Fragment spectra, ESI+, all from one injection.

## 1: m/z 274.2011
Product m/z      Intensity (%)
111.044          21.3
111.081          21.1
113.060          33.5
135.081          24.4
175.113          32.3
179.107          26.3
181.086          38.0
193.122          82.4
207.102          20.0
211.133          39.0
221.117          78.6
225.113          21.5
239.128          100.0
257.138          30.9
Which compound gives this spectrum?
Ion C14H28NO4+, likely [M+NH4]+ of C14H24O4; structure open. RT = 5.3 min

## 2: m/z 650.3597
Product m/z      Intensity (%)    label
87.044           26.2             C4H7O2+
89.060           15.5             C4H9O2+
103.039          53.2             C4H7O3+
117.055          100.0            C5H9O3+ (piece *CCOCC(=O)OC)
131.071          4.9              C6H11O3+
133.086          11.7             C6H13O3+
147.065          5.9              C6H11O4+
161.081          10.3             C7H13O4+ (piece *CCOCCOCC(=O)OC)
What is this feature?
Likely COC(=O)COCCOCCOCCOCCOCCOCCOCCOCCOCCOCCOCCOCC(=O)O (C27H52O16, [M+NH4]+). RT = 5.4 min.
Candidates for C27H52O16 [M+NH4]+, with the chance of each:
  COC(=O)COCCOCCOCCOCCOCCOCCOCCOCCOCCOCCOCCOCC(=O)O (0.71)
  none of these (0.29)

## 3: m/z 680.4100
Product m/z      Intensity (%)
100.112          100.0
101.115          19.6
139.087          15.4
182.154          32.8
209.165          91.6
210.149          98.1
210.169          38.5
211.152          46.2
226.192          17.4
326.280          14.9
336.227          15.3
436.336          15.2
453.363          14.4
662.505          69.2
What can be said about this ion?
Low-mass fragments fit 139.087 C7H11N2O+, 100.112 C6H14N+. RT = 5.4 min

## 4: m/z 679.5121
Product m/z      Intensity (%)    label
100.112          21.7             C6H14N+
128.071          3.0              C6H10NO2+
139.087          3.1              C7H11N2O+
182.154          7.9              C11H20NO+
209.165          23.2             C12H21N2O+
210.149          25.9             C12H20NO2+
226.192          4.5              C12H24N3O+
228.160          2.8              C12H22NO3+
326.281          5.8              C18H36N3O2+
336.228          5.3              C18H30N3O3+
435.333          3.8              C24H43N4O3+
452.360          4.3              C24H46N5O3+
661.502          16.8             C36H65N6O5+
679.512          100.0            precursor
What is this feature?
[M+H]+ of C36H66N6O6; a weak lead is O=C1CCCCC(=O)NCCCCCCNC(=O)CCCCC(=O)NCCCCCCNC(=O)CCCCC(=O)NCCCCCCN1 or something close to it. Likely class: Lactams. RT = 5.4 min.
Candidates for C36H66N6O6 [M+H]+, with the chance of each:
  O=C1CCCCC(=O)NCCCCCCNC(=O)CCCCC(=O)NCCCCCCNC(=O)CCCCC(=O)NCCCCCCN1 (0.35)
  none of these (0.65)

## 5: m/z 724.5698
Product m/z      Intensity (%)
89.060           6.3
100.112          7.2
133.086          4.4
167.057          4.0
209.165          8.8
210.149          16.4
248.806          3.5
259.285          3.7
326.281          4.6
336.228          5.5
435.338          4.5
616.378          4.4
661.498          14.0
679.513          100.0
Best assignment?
Neutral losses: C2H7N to 679.513. Low-mass fragments fit 100.112 C6H14N+, 89.060 C4H9O2+. RT = 5.4 min

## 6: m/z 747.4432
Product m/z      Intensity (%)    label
93.070           10.3             C7H9+
107.086          27.0             C8H11+
109.102          17.1             C8H13+
110.097          64.4             C7H12N+
112.076          9.2              C6H10NO+
128.071          9.0              C6H10NO2+
135.081          82.6             C9H11O+
145.101          9.8              C11H13+
159.117          7.9              C12H15+
172.097          19.1             C8H14NO3+
675.401          42.6             C40H55N2O7+
693.412          67.4             C40H57N2O8+
711.423          100.0            C40H59N2O9+
729.434          74.0             C40H61N2O10+
Which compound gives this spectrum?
Ion C40H63N2O11+, likely [M+H]+ of C40H62N2O11; structure open. RT = 5.4 min

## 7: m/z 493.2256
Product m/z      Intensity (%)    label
87.044           1.1              C4H7O2+
89.060           11.5             C4H9O2+
109.065          1.0              C7H9O+
121.101          0.9              C9H13+
133.086          6.9              C6H13O3+
157.101          0.9              C12H13+
161.096          0.9              C11H13O+
177.112          1.3              C8H17O4+
193.062          0.8
197.096          0.8              C14H13O+
239.109          0.9
447.346          1.0
475.194          0.8
493.225          100.0            precursor
What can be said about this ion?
Ion C20H38NaO12+, likely [M+Na]+ of C20H38O12; structure open. Another ion of the same compound would help confirm this. RT = 5.5 min

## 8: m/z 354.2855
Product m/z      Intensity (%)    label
80.055           10.4
87.044           7.1              C4H7O2+
89.060           37.7             C4H9O2+
115.076          8.2              C6H11O2+
117.055          55.6             C5H9O3+
117.091          100.0            C6H13O2+
133.086          25.1             C6H13O3+
175.133          32.5             C9H19O3+
193.144          10.7             C9H21O4+
233.175          3.8
277.143          4.2
309.227          66.6             C15H33O6+
336.147          9.4
336.181          6.4
Best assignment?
Ion formula probably C17H40NO6+. RT = 5.5 min

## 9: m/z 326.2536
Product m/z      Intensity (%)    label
87.044           4.6              C4H7O2+
97.065           3.2
99.081           3.5
115.075          3.7
117.091          100.0            C6H13O2+
125.060          3.8
175.133          28.0             C9H19O3+
193.144          7.0              C9H21O4+
233.175          5.1              C12H25O4+
308.152          4.3
309.227          41.2             C15H33O6+
What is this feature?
[M+NH4]+ of C15H32O6; a weak lead is PPG (5), CC(O)COC(C)COC(C)COC(C)COC(C)CO or something close to it. RT = 5.5 min.
Candidates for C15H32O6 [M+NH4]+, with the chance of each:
  PPG (5), CC(O)COC(C)COC(C)COC(C)COC(C)CO (0.33)
  OCCCOCCCOCCCOCCCOCCCO (0.22)
  CC(O)COCC(C)OCC(C)OCC(C)OCC(C)O (in silico) (0.06)
  CC(O)COC(C)COCC(C)OCC(C)OCC(C)O (0.04)
  CC(O)COCC(C)OC(C)COCC(C)OC(C)CO (0.03)
  none of these (0.32)

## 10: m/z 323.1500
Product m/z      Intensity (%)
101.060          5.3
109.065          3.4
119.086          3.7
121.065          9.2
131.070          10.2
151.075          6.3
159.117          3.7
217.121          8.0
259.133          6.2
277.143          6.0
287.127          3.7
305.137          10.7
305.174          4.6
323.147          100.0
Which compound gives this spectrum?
Neutral losses: CH2O2 + H2O to 259.133. Low-mass fragments fit 159.117 C12H15+, 131.070 C6H11O3+, 121.065 C8H9O+, 119.086 C9H11+, 109.065 C7H9O+, 101.060 C5H9O2+. RT = 5.5 min

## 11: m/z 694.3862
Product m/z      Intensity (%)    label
87.044           22.1             C4H7O2+
89.060           15.0             C4H9O2+
103.039          59.1             C4H7O3+
117.055          100.0            C5H9O3+
131.070          3.5
133.086          11.6             C6H13O3+
147.065          6.0              C6H11O4+
161.081          12.0             C7H13O4+
What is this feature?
[M+NH4]+ of C29H56O17; best candidate, uncertain: COC(=O)COCCOCCOCCOCCOCCOCCOCCOCCOCCOCCOCCOCCOCC(=O)O. RT = 5.5 min.
Candidates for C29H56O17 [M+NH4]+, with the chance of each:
  COC(=O)COCCOCCOCCOCCOCCOCCOCCOCCOCCOCCOCCOCCOCC(=O)O (0.62)
  none of these (0.38)

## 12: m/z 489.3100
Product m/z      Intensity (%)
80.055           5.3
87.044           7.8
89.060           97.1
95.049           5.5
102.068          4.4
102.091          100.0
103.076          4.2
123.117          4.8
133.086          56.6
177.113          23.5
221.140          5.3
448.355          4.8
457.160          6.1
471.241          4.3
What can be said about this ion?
Low-mass fragments fit 133.086 C6H13O3+, 102.091 C5H12NO+, 95.049 C6H7O+, 89.060 C4H9O2+, 87.044 C4H7O2+. Commonly read as 133.086 (polyethylene glycol unit), 89.060 (polyethylene glycol unit), though other structures fit. RT = 5.5 min

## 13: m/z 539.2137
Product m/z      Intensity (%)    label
96.081           16.6             C6H10N+
124.076          38.1             C7H10NO+
139.087          100.0            C7H11N2O+
140.095          21.0
141.102          23.2             C7H13N2O+
167.082          39.0             C8H11N2O2+
283.107          16.8
313.119          18.7             C17H17N2O4+
327.097          18.7
341.114          42.1             C18H17N2O5+
367.093          29.5             C19H15N2O6+
489.178          27.3             C26H25N4O6+
490.164          15.7
507.188          72.1             C26H27N4O7+
Identity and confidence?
Ion C27H31N4O8+, likely [M+H]+ of C27H30N4O8; structure open. RT = 5.5 min

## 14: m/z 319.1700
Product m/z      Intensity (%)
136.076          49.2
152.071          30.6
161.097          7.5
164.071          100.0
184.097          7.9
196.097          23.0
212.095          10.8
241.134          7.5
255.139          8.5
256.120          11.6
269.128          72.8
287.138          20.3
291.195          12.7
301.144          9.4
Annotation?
Likely calcium adduct ion: CaC16H27N2O2+. RT = 5.6 min

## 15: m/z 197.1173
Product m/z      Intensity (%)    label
93.070           14.6             C7H9+
95.086           13.5             C7H11+
107.086          33.3             C8H11+
109.101          17.4             C8H13+
119.086          15.6             C9H11+
123.081          18.9             C8H11O+
133.101          37.7             C10H13+
135.117          42.5             C10H15+
137.096          41.3             C9H13O+
139.075          13.1             C8H11O2+
151.112          17.0             C10H15O+
161.096          30.8             C11H13O+
179.107          100.0            C11H15O2+
197.117          82.2             precursor
Annotation?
[M+H]+ of C11H16O3; best candidate, uncertain: Loliolide, CC1(C)CC(O)CC2(C)OC(=O)C=C12. Likely class: Benzofurans. RT = 5.6 min.
Candidates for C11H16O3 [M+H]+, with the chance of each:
  Loliolide, CC1(C)CC(O)CC2(C)OC(=O)C=C12 (0.66)
  none of these (0.34)

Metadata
Source: Pseudo-nitzschia hasleana
MS platform: Q-Exactive
Run details: extract: filtered (DOM); material: culture dissolved organic matter
Dataset: Pseudonitzschia Metabolomes
Keywords: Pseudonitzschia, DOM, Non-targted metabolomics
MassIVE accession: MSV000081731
